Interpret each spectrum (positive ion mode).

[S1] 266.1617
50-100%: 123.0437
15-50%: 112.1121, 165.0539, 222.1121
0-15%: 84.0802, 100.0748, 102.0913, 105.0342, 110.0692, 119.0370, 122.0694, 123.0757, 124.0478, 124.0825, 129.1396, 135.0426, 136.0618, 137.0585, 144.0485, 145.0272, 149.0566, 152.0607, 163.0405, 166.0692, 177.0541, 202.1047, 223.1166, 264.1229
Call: Low-mass fragments fit 112.1121 C7H14N+. tR 41 s.

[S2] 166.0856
50-100%: 103.0544 [C8H7+ (CH5NO2 lost)], 120.0813 [C8H10N+ phenylalanine immonium]
15-50%: 91.0526
0-15%: 84.9560, 96.0460, 102.0418, 104.0595, 107.0712, 121.0835, 135.0333, 138.0538 [C7H8NO2+ (C2H4 lost)], 164.0945
Call: Likely Phenylalanine, NC(Cc1ccccc1)C(=O)O (C9H11NO2, [M+H]+). Likely class: Carboxylic acids and derivatives. This scan alone may not settle the call. tR 42 s.
Structure candidates for C9H11NO2 [M+H]+, most likely first: Phenylalanine, NC(Cc1ccccc1)C(=O)O (0.82); something else (0.18)

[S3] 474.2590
50-100%: 222.1116 [C12H16NO3+]
15-50%: 474.2577 [C25H36N3O6+ precursor]
0-15%: 123.0455, 124.0470, 165.0525 [C7H7N3O2+•], 223.1175, 224.1165, 236.1287 [C13H18NO3+], 293.1856 [C16H25N2O3+], 310.2127
Call: Likely Di-dihydrocaffeoyl spermidine, O=C(CCc1ccc(O)c(O)c1)NCCCCNCCCNC(=O)CCc1ccc(O)c(O)c1 (C25H35N3O6, [M+H]+). Likely class: Phenols. tR 45 s.
Structure candidates for C25H35N3O6 [M+H]+, most likely first: Di-dihydrocaffeoyl spermidine, O=C(CCc1ccc(O)c(O)c1)NCCCCNCCCNC(=O)CCc1ccc(O)c(O)c1 (0.79); NCCCCN(CCCNC(=O)CCc1ccc(O)c(O)c1)C(=O)CCc1ccc(O)c(O)c1 (0.06); NCCCNCCCCN(C(=O)CCc1ccc(O)c(O)c1)C(=O)CCc1ccc(O)c(O)c1 (0.03); NCCCN(CCCCNC(=O)CCc1ccc(O)c(O)c1)C(=O)CCc1ccc(O)c(O)c1 (0.03); something else (0.09)

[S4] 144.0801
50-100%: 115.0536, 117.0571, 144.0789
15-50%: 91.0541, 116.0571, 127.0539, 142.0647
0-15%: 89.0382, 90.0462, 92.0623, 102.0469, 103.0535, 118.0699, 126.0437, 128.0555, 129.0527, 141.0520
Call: Precursor loses NH3 to 127.0539. Formula candidates: C10H10N+, score 0.97. Assuming C10H10N+: peaks explained: 127.0539 C10H7+, 115.0536 C9H7+, 103.0535 C8H7+, 91.0541 C7H7+, 89.0382 C7H5+. tR 50 s.

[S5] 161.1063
50-100%: 143.0729 [C10H9N+•], 144.0800 [C10H10N+ (NH3 lost)]
15-50%: 115.0537 [C9H7+ (CH6N2 lost)], 117.0677, 145.0835
0-15%: 89.0388, 91.0557, 103.0513, 116.0577, 118.0589, 127.0543, 128.0506, 142.0645, 155.0591
Call: Likely Tryptamine, NCCc1c[nH]c2ccccc12 (C10H12N2, [M+H]+). Likely class: Indoles and derivatives. tR 50 s.
Structure candidates for C10H12N2 [M+H]+, most likely first: Tryptamine, NCCc1c[nH]c2ccccc12 (0.83); something else (0.17)

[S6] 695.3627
50-100%: 695.3649 [C37H51N4O9+ precursor]
15-50%: 222.1123 [C12H16NO3+], 293.1839
0-15%: 123.0418 [C5H5N3O+•], 163.0384 [C9H7O3+], 165.0559, 221.0824 [C13H9N4+], 223.1154, 294.1848, 339.2345, 340.2268 [C22H30NO2+], 419.0812 [C17H15N4O9+], 458.2249 [C21H34N2O9+•], 531.3288, 602.0380, 622.0385, 623.0240, 693.3364
Call: Likely formula C37H50N4O9 ([M+H]+, ion C37H51N4O9+). Likely class: Phenols. This scan alone may not settle the call. tR 76 s.
Structure candidates for C37H50N4O9 [M+H]+, most likely first: NCCCN(CCCCN(CCCNC(=O)CCc1ccc(O)c(O)c1)C(=O)CCc1ccc(O)c(O)c1)C(=O)CCc1ccc(O)c(O)c1 (0.16); O=C(CCc1ccc(O)c(O)c1)NCCCNCCCCN(CCCNC(=O)CCc1ccc(O)c(O)c1)C(=O)CCc1ccc(O)c(O)c1 (in silico) (0.15); something else (0.69)

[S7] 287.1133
50-100%: 172.0871 [C10H10N3+], 173.1073 [C11H13N2+], 243.0876 [C12H11N4O2+ (C2H4O lost)]
15-50%: 198.0656 [C11H8N3O+ (C3H7NO2 lost)], 216.0764 [C11H10N3O2+ (C3H5NO lost)], 244.1062, 287.1153 [C14H15N4O3+ precursor]
0-15%: 145.0767 [C9H9N2+], 146.0969, 157.0712 [C5H9N4O2+], 158.0833, 170.0733, 171.0916 [C11H11N2+], 174.0863, 174.1125, 189.1017 [C11H13N2O+ (C3H2N2O2 lost)], 198.1030 [C12H12N3+ (C2H3NO3 lost)], 199.0684, 199.1056, 200.0811 [C11H10N3O+ (C3H5NO2 lost)], 201.0792, 201.1051, 211.0781, 216.1108, 217.0808, 245.1034 [C12H13N4O2+ (C2H2O lost)], 269.1025 [C14H13N4O2+ (H2O lost)], 270.0827
Call: [M+H]+ of C14H14N4O3; a weak lead is 10-(2-hydroxyethyl)-7,8-dimethylbenzo[g]pteridine-2,4-dione, Cc1cc2nc3c(=O)[nH]c(=O)nc-3n(CCO)c2cc1C or something close to it. Likely class: Pteridines and derivatives. tR 81 s.
Structure candidates for C14H14N4O3 [M+H]+, most likely first: 10-(2-hydroxyethyl)-7,8-dimethylbenzo[g]pteridine-2,4-dione, Cc1cc2nc3c(=O)[nH]c(=O)nc-3n(CCO)c2cc1C (0.45); something else (0.55)

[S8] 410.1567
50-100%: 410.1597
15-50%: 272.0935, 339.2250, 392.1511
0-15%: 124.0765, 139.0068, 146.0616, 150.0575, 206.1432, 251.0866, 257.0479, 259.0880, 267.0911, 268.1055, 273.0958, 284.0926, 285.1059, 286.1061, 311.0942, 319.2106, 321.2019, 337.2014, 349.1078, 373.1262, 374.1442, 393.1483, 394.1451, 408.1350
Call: Composition C23H24NO6+; not identified further. This scan alone may not settle the call. tR 133 s.

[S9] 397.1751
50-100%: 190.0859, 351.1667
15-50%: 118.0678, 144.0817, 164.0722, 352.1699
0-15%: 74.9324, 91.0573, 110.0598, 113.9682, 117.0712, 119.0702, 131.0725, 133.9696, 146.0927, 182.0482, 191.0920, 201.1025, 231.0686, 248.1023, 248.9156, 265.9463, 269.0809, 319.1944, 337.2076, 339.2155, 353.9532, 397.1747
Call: Composition C22H25N2O5+; not identified further. This scan alone may not settle the call. tR 137 s.

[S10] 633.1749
50-100%: 633.1783 [C28H34NaO15+ precursor]
0-15%: 207.0650 [C11H11O4+], 325.0618, 331.0225, 331.1007, 332.1055, 339.2214, 347.1142, 483.1025, 622.0234
Call: [M+Na]+ of C28H34O15; a weak lead is Hesperidin, COc1ccc(C2CC(=O)c3c(O)cc(OC4OC(COC5OC(C)C(O)C(O)C5O)C(O)C(O)C4O)cc3O2)cc1O or something close to it. tR 139 s.
Structure candidates for C28H34O15 [M+Na]+, most likely first: Hesperidin, COc1ccc(C2CC(=O)c3c(O)cc(OC4OC(COC5OC(C)C(O)C(O)C5O)C(O)C(O)C4O)cc3O2)cc1O (0.46); Neohesperidin, COc1ccc(C2CC(=O)c3c(O)cc(OC4OC(CO)C(O)C(O)C4OC4OC(C)C(O)C(O)C4O)cc3O2)cc1O (0.07); something else (0.47)

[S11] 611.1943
50-100%: 303.0854 [C16H15O6+]
15-50%: 153.0189 [C7H5O4+], 177.0559
0-15%: 85.0281, 154.0242, 171.0305, 179.0319, 195.0273, 219.0253, 245.0428, 263.0556 [C13H11O6+], 304.0898, 305.0924, 345.1007
Call: [M+H]+ of C28H34O15; a weak lead is Hesperidin, COc1ccc(C2CC(=O)c3c(O)cc(OC4OC(COC5OC(C)C(O)C(O)C5O)C(O)C(O)C4O)cc3O2)cc1O or something close to it. This ion alone may not settle the call. tR 140 s.

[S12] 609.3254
50-100%: 222.1127 [C12H16NO3+], 609.3268 [C33H45N4O7+ precursor]
15-50%: 223.1164, 293.1853 [C16H25N2O3+], 301.0701
0-15%: 123.0459, 136.0759, 165.0553, 207.1471, 221.1305, 294.1878, 302.0757, 371.1982, 372.2006, 427.2698, 428.2736, 591.3173 [C33H43N4O6+ (H2O lost)]
Call: Ion formula probably C33H45N4O7+. tR 146 s.

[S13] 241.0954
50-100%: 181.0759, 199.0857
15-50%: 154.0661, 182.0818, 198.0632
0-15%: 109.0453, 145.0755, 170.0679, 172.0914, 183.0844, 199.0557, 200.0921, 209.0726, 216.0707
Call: Precursor loses C2H2O to 199.0857, C2H4O2 to 181.0759. Low-mass fragments fit 145.0755 C9H9N2+. tR 152 s.

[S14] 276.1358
50-100%: 232.1120 [C17H14N+ (C2H4O lost)], 276.1377 [C19H18NO+ precursor]
15-50%: 233.1119
0-15%: 95.0568, 149.0248, 160.9088, 183.9091, 190.0796, 195.0958, 206.9803, 230.1095, 258.1424
Call: Composition C19H18NO+; not identified further. This scan alone may not settle the call. tR 165 s.

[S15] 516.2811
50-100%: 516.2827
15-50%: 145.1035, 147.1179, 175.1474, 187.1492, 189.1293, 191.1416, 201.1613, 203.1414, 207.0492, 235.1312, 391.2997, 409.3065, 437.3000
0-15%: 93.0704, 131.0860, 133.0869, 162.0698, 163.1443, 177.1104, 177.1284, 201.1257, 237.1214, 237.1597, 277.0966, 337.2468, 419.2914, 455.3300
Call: Low-mass fragments fit 131.0860 C10H11+, 93.0704 C7H9+. tR 179 s.

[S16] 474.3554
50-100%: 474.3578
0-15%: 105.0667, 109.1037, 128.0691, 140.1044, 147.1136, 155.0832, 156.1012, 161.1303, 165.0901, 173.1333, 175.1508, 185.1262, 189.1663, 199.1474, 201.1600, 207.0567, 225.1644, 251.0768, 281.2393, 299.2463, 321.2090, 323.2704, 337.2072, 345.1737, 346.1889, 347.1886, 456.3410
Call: Ion formula probably C29H48NO4+. tR 180 s.

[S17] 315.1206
50-100%: 107.0488 [C7H7O+], 149.0589 [C9H9O2+]
15-50%: 103.0558, 121.0643 [C8H9O+], 123.0451, 133.0647 [C9H9O+], 145.0628, 150.0605, 161.0586 [C10H9O2+], 175.0766, 264.0736, 279.1044
0-15%: 84.0782, 95.0773, 108.0513, 131.0504, 147.0411, 177.0552 [C10H9O3+], 190.0634, 215.0868, 233.0960 [C17H13O+ (CH6O4 lost)], 234.0975, 235.0735, 236.0854, 251.0800, 251.1042, 261.0816, 263.0815
Call: Likely formula C18H18O5 ([M+H]+, ion C18H19O5+). This scan alone may not settle the call. tR 181 s.
Structure candidates for C18H18O5 [M+H]+, most likely first: 2'-Hydroxyenterolactone, O=C1OCC(Cc2cccc(O)c2O)C1Cc1cccc(O)c1 (0.18); 4'-Hydroxyenterolactone, O=C1OCC(Cc2ccc(O)c(O)c2)C1Cc1cccc(O)c1 (0.12); 6'-Hydroxyenterolactone, O=C1OCC(Cc2cc(O)ccc2O)C1Cc1cccc(O)c1 (0.03); something else (0.67)

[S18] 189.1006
50-100%: 161.1074 [C10H13N2+ (CO lost)], 189.1012 [C11H13N2O+ precursor]
15-50%: 120.0807 [C8H10N+ (C3H3NO lost)], 145.0775, 146.0824, 147.0912 [C9H11N2+ (C2H2O lost)]
0-15%: 91.0551, 94.0606, 103.0552, 118.0620, 119.0701, 128.9383, 131.0588, 135.0901, 136.9545, 148.0942, 155.0624, 162.1100, 171.0917 [C11H11N2+ (H2O lost)], 181.0665
Call: Likely formula C11H12N2O ([M+H]+, ion C11H13N2O+). This scan alone may not settle the call. tR 186 s.
Structure candidates for C11H12N2O [M+H]+, most likely first: Antipyrine, Cc1cc(=O)n(-c2ccccc2)n1C (0.17); something else (0.83)

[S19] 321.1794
50-100%: 108.0809 [C7H10N+], 136.0752 [C8H10NO+], 150.0913 [C9H12NO+], 168.1034, 178.0850 [C10H12NO2+]
15-50%: 126.0902 [C7H12NO+], 196.0956 [C10H14NO3+]
0-15%: 107.0736, 109.0816, 132.0793, 134.0954 [C9H12N+], 137.0774, 145.1007, 149.0851, 151.0959, 163.0624, 169.1015 [C13H13+], 179.0903, 180.1008, 197.1033, 220.1338 [C13H18NO2+], 225.0935, 233.1677, 261.1561, 275.1765, 285.1667, 303.1697, 319.1956
Call: Likely formula C17H24N2O4 ([M+H]+, ion C17H25N2O4+). tR 187 s.

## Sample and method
Organism: Homo sapiens and Solanum lycopersicum mixture
Instrument: maXis
Run details: serum percent: 0; material: mixture of human serum (NIST SRM 1950), human fecal extracts and tomato seedling extract; extract: 70/30 methanol/water, SPE Oasis HLB
Dataset: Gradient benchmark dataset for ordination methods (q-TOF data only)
